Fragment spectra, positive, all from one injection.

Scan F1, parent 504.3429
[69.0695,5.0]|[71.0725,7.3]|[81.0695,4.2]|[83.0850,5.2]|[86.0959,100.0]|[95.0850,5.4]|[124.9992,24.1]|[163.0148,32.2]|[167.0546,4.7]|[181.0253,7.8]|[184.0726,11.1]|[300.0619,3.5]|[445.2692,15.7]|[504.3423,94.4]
Best ion formula, uncertain: C26H51NO6P+. Class: Glycerophospholipids. Estimated probability 0.84. RT 13.5 min.
Annotated peaks: 504.3423 = C26H51NO6P+ (precursor); 445.2692 = C23H42O6P+ (C3H9N lost); 184.0726 = C5H15NO4P+; 181.0253 = C5H10O5P+; 163.0148 = C5H8O4P+; 124.9992 = C2H6O4P+; 95.0850 = C7H11+; 86.0959 = C5H12N+; 83.0850 = C6H11+; 81.0695 = C6H9+; 69.0695 = C5H9+

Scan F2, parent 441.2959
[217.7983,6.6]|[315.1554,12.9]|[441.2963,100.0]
Ion C26H42NaO4+, likely [M+Na]+ of C26H42O4; structure open. A better scan would help confirm this. Estimated probability 0.80. RT 13.4 min.
Chance of each structure for C26H42O4 [M+Na]+: Diisononyl phthalate, CC(C)CCCCCCOC(=O)c1ccccc1C(=O)OCCCCCCC(C)C: 0.30; bis(2,5-dimethylheptyl) benzene-1,2-dicarboxylate, CCC(C)CCC(C)COC(=O)c1ccccc1C(=O)OCC(C)CCC(C)CC: 0.05; Bis(3,5,5-trimethylhexyl) phthalate, CC(CCOC(=O)c1ccccc1C(=O)OCCC(C)CC(C)(C)C)CC(C)(C)C: 0.05; bis(4-methyloctyl) benzene-1,2-dicarboxylate, CCCCC(C)CCCOC(=O)c1ccccc1C(=O)OCCCC(C)CCCC: 0.03; CCCCC(C)CCCOC(=O)c1ccccc1C(=O)OCCCCCC(C)CC: 0.03; not listed: 0.54
Annotated peaks: 441.2963 = C26H42NaO4+ (precursor); 315.1554 = C17H24NaO4+

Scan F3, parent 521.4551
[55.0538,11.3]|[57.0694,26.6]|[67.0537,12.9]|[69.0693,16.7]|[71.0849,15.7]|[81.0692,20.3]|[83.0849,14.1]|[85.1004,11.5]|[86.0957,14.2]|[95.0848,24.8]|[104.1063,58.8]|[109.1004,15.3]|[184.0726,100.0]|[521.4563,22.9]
Small ions: 109.1004 C8H13+, 104.1063 C5H14NO+, 95.0848 C7H11+, 86.0957 C5H12N+, 85.1004 C6H13+, 83.0849 C6H11+, 81.0692 C6H9+, 71.0849 C5H11+, 69.0693 C5H9+, 67.0537 C5H7+, 57.0694 C4H9+, 55.0538 C4H7+. Commonly read as 104.1063 (choline), though other structures fit. RT 13.5 min.

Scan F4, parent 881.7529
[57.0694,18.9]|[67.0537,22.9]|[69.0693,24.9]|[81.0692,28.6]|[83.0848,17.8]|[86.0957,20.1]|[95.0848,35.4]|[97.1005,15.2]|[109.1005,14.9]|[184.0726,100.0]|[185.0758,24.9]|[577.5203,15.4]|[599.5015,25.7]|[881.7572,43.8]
Small ions: 109.1005 C8H13+, 97.1005 C7H13+, 95.0848 C7H11+, 86.0957 C5H12N+, 83.0848 C6H11+, 81.0692 C6H9+, 69.0693 C5H9+, 67.0537 C5H7+, 57.0694 C4H9+. RT 13.5 min.

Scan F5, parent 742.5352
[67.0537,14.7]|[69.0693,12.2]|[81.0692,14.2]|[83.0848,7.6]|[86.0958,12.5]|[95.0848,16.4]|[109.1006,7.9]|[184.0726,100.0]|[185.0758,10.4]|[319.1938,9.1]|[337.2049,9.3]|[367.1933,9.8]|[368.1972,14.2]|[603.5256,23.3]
Best ion formula, uncertain: C41H77NO8P+. RT 13.5 min.
Annotated peaks: 184.0726 = C5H15NO4P+; 109.1006 = C8H13+; 95.0848 = C7H11+; 86.0958 = C5H12N+; 83.0848 = C6H11+; 81.0692 = C6H9+; 69.0693 = C5H9+; 67.0537 = C5H7+

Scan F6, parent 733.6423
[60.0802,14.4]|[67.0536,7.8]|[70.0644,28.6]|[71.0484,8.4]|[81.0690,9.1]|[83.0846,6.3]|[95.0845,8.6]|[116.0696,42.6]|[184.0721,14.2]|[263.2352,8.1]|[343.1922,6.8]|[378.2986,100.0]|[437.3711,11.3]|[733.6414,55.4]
Best ion formula, uncertain: C45H85N2O5+. Estimated probability 0.56. RT 13.3 min.
Annotated peaks: 733.6414 = C45H85N2O5+ (precursor); 437.3711 = C26H49N2O3+; 378.2986 = C23H40NO3+; 263.2352 = C18H31O+; 184.0721 = C9H12O4+•; 116.0696 = C5H10NO2+; 95.0845 = C7H11+; 83.0846 = C6H11+; 81.0690 = C6H9+; 71.0484 = C4H7O+; 70.0644 = C4H8N+; 67.0536 = C5H7+; 60.0802 = C3H10N+

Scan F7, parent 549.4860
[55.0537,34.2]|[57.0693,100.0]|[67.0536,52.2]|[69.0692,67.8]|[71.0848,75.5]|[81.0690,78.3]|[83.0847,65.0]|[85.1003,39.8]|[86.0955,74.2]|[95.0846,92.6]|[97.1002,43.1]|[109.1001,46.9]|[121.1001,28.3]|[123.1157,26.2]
Small ions: 123.1157 C9H15+, 121.1001 C9H13+, 109.1001 C8H13+, 97.1002 C7H13+, 95.0846 C7H11+, 86.0955 C5H12N+, 85.1003 C6H13+, 83.0847 C6H11+, 81.0690 C6H9+, 71.0848 C5H11+, 69.0692 C5H9+, 67.0536 C5H7+, 57.0693 C4H9+, 55.0537 C4H7+. RT 13.5 min.

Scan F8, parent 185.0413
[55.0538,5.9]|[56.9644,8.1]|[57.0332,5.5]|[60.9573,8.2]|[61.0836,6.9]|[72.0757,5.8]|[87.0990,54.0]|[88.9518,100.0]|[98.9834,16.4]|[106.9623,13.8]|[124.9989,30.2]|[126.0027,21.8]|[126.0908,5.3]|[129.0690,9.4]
Small ions: 57.0332 C3H5O+, 55.0538 C4H7+. RT 13.4 min.

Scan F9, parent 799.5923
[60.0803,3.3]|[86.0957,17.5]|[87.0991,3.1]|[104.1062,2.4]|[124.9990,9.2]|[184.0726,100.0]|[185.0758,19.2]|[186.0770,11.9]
Best ion formula, uncertain: C44H84N2O8P+. Another ion of the same compound would help confirm this. Estimated probability 0.85. RT 13.5 min.
Annotated peaks: 184.0726 = C5H15NO4P+; 124.9990 = C2H6O4P+; 86.0957 = C5H12N+

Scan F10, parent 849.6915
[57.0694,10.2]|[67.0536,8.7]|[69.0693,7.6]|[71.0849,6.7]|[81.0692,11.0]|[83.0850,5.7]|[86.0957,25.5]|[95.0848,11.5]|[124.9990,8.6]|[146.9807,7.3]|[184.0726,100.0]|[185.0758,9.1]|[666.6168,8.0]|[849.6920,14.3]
Small ions: 95.0848 C7H11+, 86.0957 C5H12N+, 83.0850 C6H11+, 81.0692 C6H9+, 71.0849 C5H11+, 69.0693 C5H9+, 67.0536 C5H7+, 57.0694 C4H9+. RT 13.6 min.

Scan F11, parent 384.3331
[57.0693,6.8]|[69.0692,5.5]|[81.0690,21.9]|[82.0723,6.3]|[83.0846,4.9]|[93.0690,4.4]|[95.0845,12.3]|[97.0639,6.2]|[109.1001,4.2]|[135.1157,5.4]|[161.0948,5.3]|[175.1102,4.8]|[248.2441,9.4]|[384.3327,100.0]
Tentatively 3,5-cholestadien-7-one, CC(C)CCCC(C)C1CCC2C3C(=O)C=C4C=CCCC4(C)C3CCC12C or a related isomer (C27H42O, [M+H]+). What was isolated is the M+1 isotope of that ion. Estimated probability 0.51. RT 13.5 min.

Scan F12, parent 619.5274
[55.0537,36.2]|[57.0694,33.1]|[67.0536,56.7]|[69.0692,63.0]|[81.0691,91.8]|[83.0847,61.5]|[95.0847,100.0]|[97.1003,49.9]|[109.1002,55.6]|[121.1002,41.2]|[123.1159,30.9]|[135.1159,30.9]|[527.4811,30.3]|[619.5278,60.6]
Ion C39H71O5+, likely [M+H]+ of C39H70O5; structure open. Estimated probability 0.82. RT 13.5 min.
Annotated peaks: 619.5278 = C39H71O5+ (precursor); 135.1159 = C10H15+; 123.1159 = C9H15+; 121.1002 = C9H13+; 109.1002 = C8H13+; 97.1003 = C7H13+; 95.0847 = C7H11+; 83.0847 = C6H11+; 81.0691 = C6H9+; 69.0692 = C5H9+; 67.0536 = C5H7+; 57.0694 = C4H9+; 55.0537 = C4H7+

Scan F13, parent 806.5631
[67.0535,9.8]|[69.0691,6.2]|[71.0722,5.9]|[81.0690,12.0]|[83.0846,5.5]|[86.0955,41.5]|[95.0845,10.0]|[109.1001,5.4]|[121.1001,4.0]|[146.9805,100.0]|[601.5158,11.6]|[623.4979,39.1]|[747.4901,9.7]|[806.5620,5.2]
Ion C44H82NNaO8P+, likely [M+Na]+ of C44H82NO8P; structure open. Class: Glycerophospholipids. Estimated probability 0.83. RT 13.4 min.
Annotated peaks: 806.5620 = C44H82NNaO8P+ (precursor); 747.4901 = C41H73NaO8P+ (C3H9N lost); 601.5158 = C39H69O4+; 146.9805 = C2H5NaO4P+; 121.1001 = C9H13+; 109.1001 = C8H13+; 95.0845 = C7H11+; 86.0955 = C5H12N+; 83.0846 = C6H11+; 81.0690 = C6H9+; 69.0691 = C5H9+; 67.0535 = C5H7+

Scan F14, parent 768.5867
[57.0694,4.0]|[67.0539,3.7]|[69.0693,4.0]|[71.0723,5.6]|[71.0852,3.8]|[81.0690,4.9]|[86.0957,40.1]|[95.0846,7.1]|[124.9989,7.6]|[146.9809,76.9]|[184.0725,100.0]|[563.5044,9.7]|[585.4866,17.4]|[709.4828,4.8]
Best ion formula, uncertain: C44H83NO7P+. Estimated probability 0.85. RT 13.4 min.
Annotated peaks: 585.4866 = C41H63NO+•; 184.0725 = C5H15NO4P+; 124.9989 = C2H6O4P+; 95.0846 = C7H11+; 86.0957 = C5H12N+; 81.0690 = C6H9+

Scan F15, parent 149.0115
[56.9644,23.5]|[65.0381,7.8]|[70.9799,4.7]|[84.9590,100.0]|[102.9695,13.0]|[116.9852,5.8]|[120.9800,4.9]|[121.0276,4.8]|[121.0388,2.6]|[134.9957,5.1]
Probably not a sample metabolite as such: calcium adduct ion, CaC3H9O4+. A better scan would help confirm this. Estimated probability 0.94. RT 13.3 min.

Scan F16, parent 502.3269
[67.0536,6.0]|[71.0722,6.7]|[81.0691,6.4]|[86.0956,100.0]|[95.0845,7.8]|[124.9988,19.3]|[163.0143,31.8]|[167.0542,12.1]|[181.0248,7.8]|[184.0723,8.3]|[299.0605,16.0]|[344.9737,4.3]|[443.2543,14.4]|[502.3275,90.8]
Ion C26H49NO6P+, likely [M+H]+ of C26H48NO6P; structure open. Estimated probability 0.71. RT 13.3 min.
Annotated peaks: 502.3275 = C26H49NO6P+ (precursor); 184.0723 = C5H15NO4P+; 181.0248 = C5H10O5P+; 163.0143 = C5H8O4P+; 124.9988 = C2H6O4P+; 95.0845 = C7H11+; 86.0956 = C5H12N+; 81.0691 = C6H9+; 67.0536 = C5H7+

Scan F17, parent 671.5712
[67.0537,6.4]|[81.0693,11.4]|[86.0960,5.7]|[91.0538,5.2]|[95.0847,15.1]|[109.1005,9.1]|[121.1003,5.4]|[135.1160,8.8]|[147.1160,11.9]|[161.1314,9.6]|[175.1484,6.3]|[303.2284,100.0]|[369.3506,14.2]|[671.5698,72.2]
Tentatively the lipid CE 18:2 (C45H76O2, [M+Na]+). RT 13.5 min.

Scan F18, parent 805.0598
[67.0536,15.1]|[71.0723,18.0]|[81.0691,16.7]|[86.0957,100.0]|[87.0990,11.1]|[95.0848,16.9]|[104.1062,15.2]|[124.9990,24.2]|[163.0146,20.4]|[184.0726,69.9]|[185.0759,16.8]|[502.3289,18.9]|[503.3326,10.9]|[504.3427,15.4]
Small ions: 104.1062 C5H14NO+, 95.0848 C7H11+, 86.0957 C5H12N+, 81.0691 C6H9+, 67.0536 C5H7+. Commonly read as 104.1062 (choline), though other structures fit. RT 13.4 min.

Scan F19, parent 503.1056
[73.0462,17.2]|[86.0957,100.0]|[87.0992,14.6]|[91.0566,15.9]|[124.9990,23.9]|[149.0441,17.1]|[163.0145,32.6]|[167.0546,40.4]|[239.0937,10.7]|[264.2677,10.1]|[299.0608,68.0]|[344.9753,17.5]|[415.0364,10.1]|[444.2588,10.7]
Reads as metal adduct ion. Estimated probability 0.77. RT 13.3 min.

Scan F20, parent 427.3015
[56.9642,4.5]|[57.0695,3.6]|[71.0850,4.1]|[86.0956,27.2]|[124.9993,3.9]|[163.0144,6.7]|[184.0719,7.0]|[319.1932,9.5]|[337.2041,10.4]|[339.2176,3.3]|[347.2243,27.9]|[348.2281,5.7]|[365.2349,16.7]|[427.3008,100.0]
Reads as siloxane background ion. A better scan would help confirm this. Estimated probability 0.93. RT 13.5 min.

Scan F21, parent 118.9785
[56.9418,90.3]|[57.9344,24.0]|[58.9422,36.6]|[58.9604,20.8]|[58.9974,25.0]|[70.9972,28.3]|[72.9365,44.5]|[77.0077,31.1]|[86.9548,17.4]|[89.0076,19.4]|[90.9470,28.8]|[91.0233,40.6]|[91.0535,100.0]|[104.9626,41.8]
Probably not a sample metabolite as such: iron adduct ion, FeC2H7O2+. Estimated probability 0.97. RT 13.3 min.

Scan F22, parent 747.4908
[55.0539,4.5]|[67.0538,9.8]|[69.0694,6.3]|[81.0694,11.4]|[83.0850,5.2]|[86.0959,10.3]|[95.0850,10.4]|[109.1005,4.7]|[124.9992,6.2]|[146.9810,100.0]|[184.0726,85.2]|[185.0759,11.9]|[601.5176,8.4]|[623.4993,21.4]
Small ions: 95.0850 C7H11+, 86.0959 C5H12N+, 83.0850 C6H11+, 81.0694 C6H9+, 69.0694 C5H9+, 67.0538 C5H7+. RT 13.5 min.

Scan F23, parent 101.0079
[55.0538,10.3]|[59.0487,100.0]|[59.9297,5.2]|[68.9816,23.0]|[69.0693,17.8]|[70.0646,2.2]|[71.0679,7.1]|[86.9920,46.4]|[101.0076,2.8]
Probably not a sample metabolite as such: magnesium adduct ion, MgC2H5O3+. A better scan would help confirm this. Estimated probability 0.74. RT 13.3 min.

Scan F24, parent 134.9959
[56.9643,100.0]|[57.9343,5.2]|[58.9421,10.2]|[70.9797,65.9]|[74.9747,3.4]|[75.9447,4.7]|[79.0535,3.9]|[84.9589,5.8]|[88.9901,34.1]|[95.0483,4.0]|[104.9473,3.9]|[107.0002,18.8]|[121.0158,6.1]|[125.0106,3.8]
Probably not a sample metabolite as such: calcium adduct ion, CaC2H7O4+. Estimated probability 0.93. RT 13.4 min.

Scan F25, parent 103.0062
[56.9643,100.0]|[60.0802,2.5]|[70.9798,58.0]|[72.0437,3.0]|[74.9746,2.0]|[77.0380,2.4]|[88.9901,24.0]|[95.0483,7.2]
Probably not a sample metabolite as such: calcium adduct ion, CaC2H7O2+. Estimated probability 0.87. RT 13.4 min.

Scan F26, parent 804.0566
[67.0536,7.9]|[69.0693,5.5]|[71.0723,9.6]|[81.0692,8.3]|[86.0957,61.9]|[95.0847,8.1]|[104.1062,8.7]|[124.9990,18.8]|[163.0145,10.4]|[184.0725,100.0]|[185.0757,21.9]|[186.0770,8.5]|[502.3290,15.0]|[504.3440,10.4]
Small ions: 104.1062 C5H14NO+, 95.0847 C7H11+, 86.0957 C5H12N+, 81.0692 C6H9+, 69.0693 C5H9+, 67.0536 C5H7+. RT 13.3 min.

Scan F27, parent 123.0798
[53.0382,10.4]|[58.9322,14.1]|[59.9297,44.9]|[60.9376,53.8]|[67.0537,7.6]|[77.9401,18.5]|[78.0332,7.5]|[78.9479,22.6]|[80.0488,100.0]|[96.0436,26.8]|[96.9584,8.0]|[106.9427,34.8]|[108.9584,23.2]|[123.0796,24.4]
Ion C8H11O+, likely [M+H]+ of C8H10O; structure open. Some main peaks are unassigned, so the spectrum may be mixed. RT 13.4 min.

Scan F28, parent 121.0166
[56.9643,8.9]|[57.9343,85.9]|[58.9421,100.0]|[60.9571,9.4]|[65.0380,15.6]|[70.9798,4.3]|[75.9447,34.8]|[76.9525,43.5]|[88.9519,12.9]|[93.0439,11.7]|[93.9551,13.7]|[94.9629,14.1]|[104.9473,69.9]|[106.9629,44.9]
Reads as inorganic or metal-containing ion. Estimated probability 0.80. RT 13.4 min.

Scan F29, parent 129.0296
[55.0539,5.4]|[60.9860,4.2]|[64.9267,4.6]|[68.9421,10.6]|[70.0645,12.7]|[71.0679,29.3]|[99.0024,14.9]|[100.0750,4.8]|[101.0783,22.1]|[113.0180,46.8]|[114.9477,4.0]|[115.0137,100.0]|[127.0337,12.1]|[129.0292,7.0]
Probably not a sample metabolite as such: magnesium adduct ion, MgC6H5N2+. Estimated probability 0.91. RT 13.4 min.

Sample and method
MS platform: Orbitrap Fusion Lumos
Study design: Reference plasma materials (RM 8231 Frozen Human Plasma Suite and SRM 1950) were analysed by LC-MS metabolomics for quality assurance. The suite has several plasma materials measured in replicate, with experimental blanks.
Method: C18 HSS T3, positive mode
Run type: blank
Project: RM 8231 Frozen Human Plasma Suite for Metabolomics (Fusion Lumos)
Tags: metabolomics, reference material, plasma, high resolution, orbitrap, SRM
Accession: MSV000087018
